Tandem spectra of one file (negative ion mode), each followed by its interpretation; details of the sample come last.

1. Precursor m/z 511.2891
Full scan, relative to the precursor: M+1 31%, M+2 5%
[56.922(38) 59.014(16) [C2H3O2-] 71.014(27) [C3H3O2-] 75.008(80) [C2H3O3-] 85.029(55) [C4H5O2-] 89.024(12) [C3H5O3-] 95.014(8) [C5H3O2-] 99.008(12) [C4H3O3-] 113.024(100) [C5H5O3-] 115.003(8) [C4H3O4-] 157.014(11) [C6H5O5-] 175.024(13) [C6H7O6-] 337.237(76) [C20H33O4- (C7H10O5 lost)] 494.284(24)]
Interpretation: Ion C27H43O9-, likely [M-H]- of C27H44O9; structure open. Eluted at 448 s. Energy setting: 35.
Structure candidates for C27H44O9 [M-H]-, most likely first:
  CC12CCC(O)CC1CCC1C2CCC2(C)C(C(CO)OC3OC(C(=O)O)C(O)C(O)C3O)CCC12: 0.09
  CC(O)C1CCC2C3CC(OC4OC(C(=O)O)C(O)C(O)C4O)C4CC(O)CCC4(C)C3CCC12C: 0.03
  something else: 0.88

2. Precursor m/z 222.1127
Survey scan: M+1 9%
[70.030(9) [C3H4NO- (C9H12O2 lost)] 72.045(4) [C3H6NO- (C9H10O2 lost)] 74.025(95) [C2H4NO2- (C10H12O lost)] 95.086(5) [C7H11- (C5H5NO3 lost)] 100.004(4) [C3H2NO3- (C9H14 lost)] 110.061(4) [C6H8NO- (C6H8O2 lost)] 121.102(54) [C9H13- (C3H3NO3 lost)] 122.061(4) [C7H8NO- (C5H8O2 lost)] 122.105(4) 167.962(3) 178.123(11) [C11H16NO- (CO2 lost)] 179.107(10) [C11H15O2- (HNCO lost)] 179.144(51) 222.113(100) [C12H16NO3- (precursor)]]
Interpretation: A weak lead: FA 10:3 amide of glycine, C12H17NO3, [M-H]-. Eluted at 452 s. Energy setting: 35.

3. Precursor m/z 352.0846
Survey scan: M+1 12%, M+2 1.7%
[75.009(2) 272.128(100) [C16H18NO3- (SO3 lost)] 273.132(18) 352.085(9) [C16H18NO6S- (precursor)]]
Interpretation: Ion C16H18NO6S-, likely [M-H]- of C16H19NO6S; structure open. Eluted at 453 s. Energy setting: 35.

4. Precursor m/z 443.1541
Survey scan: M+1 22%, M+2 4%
[59.014(21) [C2H3O2-] 71.014(11) [C3H3O2-] 72.993(10) [C2HO3-] 85.029(30) [C4H5O2-] 103.003(14) [C3H3O4-] 113.024(50) [C5H5O3-] 114.027(16) 179.144(12) [C12H19O-] 180.147(14) 193.035(9) [C6H9O7-] 223.133(69) [C13H19O3-] 224.137(100) 267.123(17) [C14H19O5- (C6H8O6 lost)] 268.126(38)]
Interpretation: Ion C20H27O11-, likely [M-H]- of C20H28O11; structure open. Eluted at 454 s. Energy setting: 35.
Structure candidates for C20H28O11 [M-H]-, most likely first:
  CC12CCC(C(=O)OC3OC(C(=O)O)C(O)C(O)C3O)C(CCC(=O)O)C1CCC2=O: 0.10
  CCCCCc1oc(CCC(=O)OC2OC(C(=O)O)C(O)C(O)C2O)c(C(=O)O)c1C (in silico): 0.03
  something else: 0.87

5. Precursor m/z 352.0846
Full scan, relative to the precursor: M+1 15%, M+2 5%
[272.128(100) [C16H18NO3- (SO3 lost)] 273.132(18) 352.085(9) [C16H18NO6S- (precursor)]]
Interpretation: Ion formula probably C16H18NO6S-. Eluted at 454 s. Energy setting: 35.

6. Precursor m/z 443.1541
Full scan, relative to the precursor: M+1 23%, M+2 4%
[59.014(21) [C2H3O2-] 71.014(12) [C3H3O2-] 72.993(12) [C2HO3-] 85.029(27) [C4H5O2-] 95.014(10) [C5H3O2-] 103.003(11) [C3H3O4-] 113.024(56) [C5H5O3-] 114.027(18) 179.143(10) [C12H19O-] 180.147(18) 223.133(62) [C13H19O3-] 224.137(100) 267.123(21) [C14H19O5- (C6H8O6 lost)] 268.126(36)]
Interpretation: Ion C20H27O11-, likely [M-H]- of C20H28O11; structure open. Eluted at 455 s. Energy setting: 35.
Structure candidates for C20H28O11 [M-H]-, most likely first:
  CC12CCC(C(=O)OC3OC(C(=O)O)C(O)C(O)C3O)C(CCC(=O)O)C1CCC2=O: 0.10
  CCCCCc1oc(CCC(=O)OC2OC(C(=O)O)C(O)C(O)C2O)c(C(=O)O)c1C (in silico): 0.03
  something else: 0.87

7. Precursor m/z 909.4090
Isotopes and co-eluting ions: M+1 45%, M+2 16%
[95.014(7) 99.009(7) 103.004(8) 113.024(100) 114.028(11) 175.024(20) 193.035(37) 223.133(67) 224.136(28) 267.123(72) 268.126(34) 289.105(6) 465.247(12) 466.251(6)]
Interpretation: Low-mass fragments fit 113.024 C5H5O3-, 103.004 C3H3O4-, 99.009 C4H3O3-, 95.014 C5H3O2-. Possible markers: 113.024 (hexuronic acid or hexose fragment). Eluted at 455 s. Energy setting: 35.

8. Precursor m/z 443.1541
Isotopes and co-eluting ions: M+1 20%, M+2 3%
[59.014(26) [C2H3O2-] 71.014(15) [C3H3O2-] 72.993(17) [C2HO3-] 85.029(46) [C4H5O2-] 95.014(16) [C5H3O2-] 113.024(98) [C5H5O3-] 114.027(28) 180.147(12) 193.034(13) [C6H9O7-] 223.133(68) [C13H19O3-] 224.137(100) 267.123(16) [C14H19O5- (C6H8O6 lost)] 268.126(35) 269.175(16)]
Interpretation: Ion C20H27O11-, likely [M-H]- of C20H28O11; structure open. Eluted at 456 s. Energy setting: 35.
Structure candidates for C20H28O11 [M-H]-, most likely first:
  CC12CCC(C(=O)OC3OC(C(=O)O)C(O)C(O)C3O)C(CCC(=O)O)C1CCC2=O: 0.10
  CCCCCc1oc(CCC(=O)OC2OC(C(=O)O)C(O)C(O)C2O)c(C(=O)O)c1C (in silico): 0.03
  something else: 0.87

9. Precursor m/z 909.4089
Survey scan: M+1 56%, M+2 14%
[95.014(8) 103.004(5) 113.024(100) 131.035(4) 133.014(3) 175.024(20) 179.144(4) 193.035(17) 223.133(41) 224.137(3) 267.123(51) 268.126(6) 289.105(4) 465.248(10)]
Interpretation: Low-mass fragments fit 113.024 C5H5O3-, 95.014 C5H3O2-. Possible markers: 113.024 (hexuronic acid or hexose fragment). Eluted at 456 s. Energy setting: 35.

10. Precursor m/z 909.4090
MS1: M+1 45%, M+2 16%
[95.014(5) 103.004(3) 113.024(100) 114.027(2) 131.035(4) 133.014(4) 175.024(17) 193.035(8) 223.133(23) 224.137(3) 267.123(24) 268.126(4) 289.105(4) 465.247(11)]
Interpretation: Low-mass fragments fit 113.024 C5H5O3-, 95.014 C5H3O2-. Possible markers: 113.024 (hexuronic acid or hexose fragment). Eluted at 457 s. Energy setting: 35.

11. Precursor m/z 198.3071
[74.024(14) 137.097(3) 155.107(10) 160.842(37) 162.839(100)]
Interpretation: No annotation. Eluted at 459 s. Energy setting: 35.

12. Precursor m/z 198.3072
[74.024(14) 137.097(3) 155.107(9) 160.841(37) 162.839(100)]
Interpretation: Unassigned. Eluted at 460 s. Energy setting: 35.

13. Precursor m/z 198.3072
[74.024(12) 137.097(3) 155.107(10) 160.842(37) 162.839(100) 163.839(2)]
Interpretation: No annotation. Eluted at 461 s. Energy setting: 35.

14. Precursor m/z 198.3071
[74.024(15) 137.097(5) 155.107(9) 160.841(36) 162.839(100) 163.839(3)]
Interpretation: No annotation. Eluted at 462 s. Energy setting: 35.

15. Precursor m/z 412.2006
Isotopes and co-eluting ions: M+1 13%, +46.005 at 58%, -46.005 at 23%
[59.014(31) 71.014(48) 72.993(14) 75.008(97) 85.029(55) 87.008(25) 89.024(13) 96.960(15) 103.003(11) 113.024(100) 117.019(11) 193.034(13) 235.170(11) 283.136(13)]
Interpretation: Formula candidates: C17H34NO8S- (score 0.51, explains 97%). Assuming C17H34NO8S-: peaks explained: 283.136 C15H23O3S-, 235.170 C15H23O2-, 193.034 C6H9O7-, 117.019 C4H5O4-, 113.024 C5H5O3-, 103.003 C3H3O4-, 96.960 HO4S-, 89.024 C3H5O3-, 87.008 C3H3O3-, 85.029 C4H5O2-, 75.008 C2H3O3-, 72.993 C2HO3-, 71.014 C3H3O2-, 59.014 C2H3O2-. Eluted at 462 s. Energy setting: 35.

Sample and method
Mass spectrometer: Thermo Orbitrap Exploris 480
Study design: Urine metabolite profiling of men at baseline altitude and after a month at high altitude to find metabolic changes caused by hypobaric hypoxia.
Run type: pooled QC
This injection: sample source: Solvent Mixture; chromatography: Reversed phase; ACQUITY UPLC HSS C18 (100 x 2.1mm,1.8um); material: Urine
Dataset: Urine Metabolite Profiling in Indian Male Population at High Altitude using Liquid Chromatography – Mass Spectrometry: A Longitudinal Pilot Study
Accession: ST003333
